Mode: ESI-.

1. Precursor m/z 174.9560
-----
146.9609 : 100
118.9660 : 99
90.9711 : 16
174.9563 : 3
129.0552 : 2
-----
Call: Probably not a sample metabolite as such: calcium adduct ion, CaC3H3O6-. (p = 0.89). Elutes at 165 s. CE 35.

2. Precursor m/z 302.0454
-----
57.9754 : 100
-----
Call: Ion formula probably C10H12N3O6S-. (p = 0.71). Elutes at 165 s. CE 35.
Peak assignments: 57.9754 CNS-
Possible structures for C10H13N3O6S [M-H]- (probability): NC(=O)c1cn(C2OC(CO)C(O)C2O)c(=S)[nH]c1=O (in silico), p=10%; something else, p=90%

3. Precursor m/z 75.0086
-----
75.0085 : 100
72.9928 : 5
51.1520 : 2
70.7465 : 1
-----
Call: Ion formula C2H3O3-; adduct and structure open. This scan alone may not settle the call. Elutes at 161 s. CE 35.

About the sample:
Species: Homo sapiens
Instrument: Thermo Fusion Tribrid Orbitrap
Clinical group: ulcerative colitis
Material: colon biopsy
Treatment: before FMT-AID
Sample: sample source: Biopsy; chromatography: Reversed phase; ACQUITY UPLC CSH C18 (100 x 1 mm, 1.7 um); factor: Pre-FMT
Dataset: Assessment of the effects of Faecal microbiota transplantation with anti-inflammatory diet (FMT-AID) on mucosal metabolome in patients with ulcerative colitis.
